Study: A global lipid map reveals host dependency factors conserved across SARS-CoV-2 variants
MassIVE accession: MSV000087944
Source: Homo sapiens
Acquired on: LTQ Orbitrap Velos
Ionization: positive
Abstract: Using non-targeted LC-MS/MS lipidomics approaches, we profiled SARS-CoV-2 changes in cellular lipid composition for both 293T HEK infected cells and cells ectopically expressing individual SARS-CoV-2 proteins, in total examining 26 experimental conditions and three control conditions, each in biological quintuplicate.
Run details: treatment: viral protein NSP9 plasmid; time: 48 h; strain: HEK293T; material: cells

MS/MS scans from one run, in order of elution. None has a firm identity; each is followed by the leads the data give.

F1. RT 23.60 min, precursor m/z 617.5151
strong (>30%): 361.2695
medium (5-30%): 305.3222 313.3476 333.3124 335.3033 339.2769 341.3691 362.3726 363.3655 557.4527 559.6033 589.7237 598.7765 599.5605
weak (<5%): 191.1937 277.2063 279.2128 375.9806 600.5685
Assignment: Tentative composition C37H70NaO5+. This ion alone may not settle the call.

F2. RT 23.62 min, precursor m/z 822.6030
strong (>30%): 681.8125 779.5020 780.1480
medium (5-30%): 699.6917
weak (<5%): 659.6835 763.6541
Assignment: Tentative composition C45H86NNaO8P+. This scan alone may not settle the call. Much of the strong signal is not assigned to this ion.

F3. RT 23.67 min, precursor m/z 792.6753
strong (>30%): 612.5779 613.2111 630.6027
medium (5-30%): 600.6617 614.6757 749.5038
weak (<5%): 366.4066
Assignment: Tentative composition C48H90NO7+. This scan alone may not settle the call.

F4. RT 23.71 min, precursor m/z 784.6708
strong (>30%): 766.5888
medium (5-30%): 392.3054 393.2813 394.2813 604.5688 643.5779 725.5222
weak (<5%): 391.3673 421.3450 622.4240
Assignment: Tentative composition C46H90NO8+. This scan alone may not settle the call. Much of the strong signal is not assigned to this ion.

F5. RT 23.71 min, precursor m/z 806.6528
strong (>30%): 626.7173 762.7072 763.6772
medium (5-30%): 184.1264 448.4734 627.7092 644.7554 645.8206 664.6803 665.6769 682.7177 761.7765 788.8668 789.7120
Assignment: Ion formula C46H89NNaO8+; adduct and structure open. This ion alone may not settle the call.

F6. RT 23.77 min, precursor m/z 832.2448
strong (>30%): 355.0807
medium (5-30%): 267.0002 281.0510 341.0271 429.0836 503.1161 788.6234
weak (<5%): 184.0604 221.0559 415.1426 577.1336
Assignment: Likely siloxane background ion. This scan alone may not settle the call. Estimated probability 0.93.

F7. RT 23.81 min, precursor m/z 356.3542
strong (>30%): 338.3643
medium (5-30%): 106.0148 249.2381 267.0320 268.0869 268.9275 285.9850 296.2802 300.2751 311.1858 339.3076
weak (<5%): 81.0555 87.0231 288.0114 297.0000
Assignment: Ion formula C22H46NO2+; adduct and structure open. Much of the strong signal is not assigned to this ion.

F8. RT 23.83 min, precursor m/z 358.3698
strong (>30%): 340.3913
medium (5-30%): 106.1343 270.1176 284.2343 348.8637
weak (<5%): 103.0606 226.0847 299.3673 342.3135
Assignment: Tentative composition C22H48NO2+.

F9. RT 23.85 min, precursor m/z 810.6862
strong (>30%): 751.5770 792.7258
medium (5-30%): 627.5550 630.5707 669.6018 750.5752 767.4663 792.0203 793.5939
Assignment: Tentative composition C48H92NO8+. Much of the strong signal is not assigned to this ion.

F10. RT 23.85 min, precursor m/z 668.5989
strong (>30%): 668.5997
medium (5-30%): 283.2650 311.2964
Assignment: Likely the lipid Cer 42:3;O2 (C42H79NO3, [M+Na]+). This ion alone may not settle the call. Estimated probability 0.83.
Peak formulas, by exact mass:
- 283.2650 = C18H35O2+
- 311.2964 = C20H39O2+
- 668.5997 = precursor

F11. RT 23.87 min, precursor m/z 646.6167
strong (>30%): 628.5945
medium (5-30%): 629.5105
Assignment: Tentative composition C42H80NO3+. This scan alone may not settle the call. Much of the strong signal is not assigned to this ion.

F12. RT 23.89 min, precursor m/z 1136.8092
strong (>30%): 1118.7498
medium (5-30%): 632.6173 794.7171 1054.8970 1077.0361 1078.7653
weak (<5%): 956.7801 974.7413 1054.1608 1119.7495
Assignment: Tentative composition C60H114NO18+. This scan alone may not settle the call. Much of the strong signal is not assigned to this ion.

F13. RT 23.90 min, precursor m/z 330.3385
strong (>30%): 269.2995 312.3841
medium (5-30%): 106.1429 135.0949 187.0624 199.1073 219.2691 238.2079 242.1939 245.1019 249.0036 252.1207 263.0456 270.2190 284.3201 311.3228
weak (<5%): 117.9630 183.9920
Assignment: Tentative composition C20H44NO2+. Much of the strong signal is not assigned to this ion.

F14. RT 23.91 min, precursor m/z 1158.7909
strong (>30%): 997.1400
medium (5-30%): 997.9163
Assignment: Tentative composition C60H113NNaO18+. This ion alone may not settle the call. Much of the strong signal is not assigned to this ion.

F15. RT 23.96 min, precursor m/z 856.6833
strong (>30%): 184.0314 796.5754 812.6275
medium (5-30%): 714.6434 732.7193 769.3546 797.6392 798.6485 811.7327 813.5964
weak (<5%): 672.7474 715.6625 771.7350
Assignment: Tentative composition C49H95NO8P+.

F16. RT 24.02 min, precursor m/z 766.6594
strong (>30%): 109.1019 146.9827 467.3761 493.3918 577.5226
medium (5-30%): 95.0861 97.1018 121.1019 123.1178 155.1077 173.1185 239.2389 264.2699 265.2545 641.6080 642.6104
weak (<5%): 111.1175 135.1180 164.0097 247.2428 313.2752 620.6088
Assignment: Tentative composition C46H88NO7+.
Peak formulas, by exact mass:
- 95.0861 = C7H11+
- 97.1018 = C7H13+
- 109.1019 = C8H13+
- 111.1175 = C8H15+
- 121.1019 = C9H13+
- 123.1178 = C9H15+
- 135.1180 = C10H15+
- 155.1077 = C9H15O2+
- 173.1185 = C9H17O3+
- 239.2389 = C16H31O+
- 247.2428 = C18H31+
- 264.2699 = C18H34N+
- 265.2545 = C18H33O+
- 313.2752 = C19H37O3+
- 467.3761 = C28H51O5+
- 493.3918 = C30H53O5+
- 577.5226 = C37H69O4+

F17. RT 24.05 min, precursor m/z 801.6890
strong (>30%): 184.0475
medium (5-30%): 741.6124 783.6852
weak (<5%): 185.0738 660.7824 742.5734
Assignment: Tentative composition C46H94N2O6P+. This scan alone may not settle the call.

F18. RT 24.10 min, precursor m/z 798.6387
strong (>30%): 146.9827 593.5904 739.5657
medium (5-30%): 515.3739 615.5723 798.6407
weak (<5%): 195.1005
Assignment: Likely the lipid PC O-36:0 (C44H90NO7P, [M+Na]+). Estimated probability 0.76.
Peak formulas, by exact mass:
- 146.9827 = C2H5NaO4P+
- 195.1005 = C9H16NaO3+
- 593.5904 = C39H77O3+
- 615.5723 = C39H76NaO3+
- 739.5657 = C41H81NaO7P+
- 798.6407 = precursor

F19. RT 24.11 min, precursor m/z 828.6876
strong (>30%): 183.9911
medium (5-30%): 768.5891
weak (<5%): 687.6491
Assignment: Tentative composition C48H95NO7P+. This scan alone may not settle the call.

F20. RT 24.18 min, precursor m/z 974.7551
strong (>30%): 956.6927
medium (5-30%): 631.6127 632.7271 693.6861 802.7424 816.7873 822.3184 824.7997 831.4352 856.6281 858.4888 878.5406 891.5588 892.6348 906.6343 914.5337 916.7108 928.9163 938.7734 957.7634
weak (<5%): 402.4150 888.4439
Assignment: Tentative composition C54H104NO13+. Much of the strong signal is not assigned to this ion.

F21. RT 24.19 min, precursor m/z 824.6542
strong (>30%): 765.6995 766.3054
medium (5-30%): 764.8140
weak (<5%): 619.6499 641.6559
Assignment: Tentative composition C46H92NNaO7P+. This ion alone may not settle the call. Much of the strong signal is not assigned to this ion.

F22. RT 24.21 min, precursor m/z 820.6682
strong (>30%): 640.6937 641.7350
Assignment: Tentatively the lipid HexCer 41:1;O2 (C47H91NO8, [M+Na]+). This ion alone may not settle the call. Estimated probability 0.69.
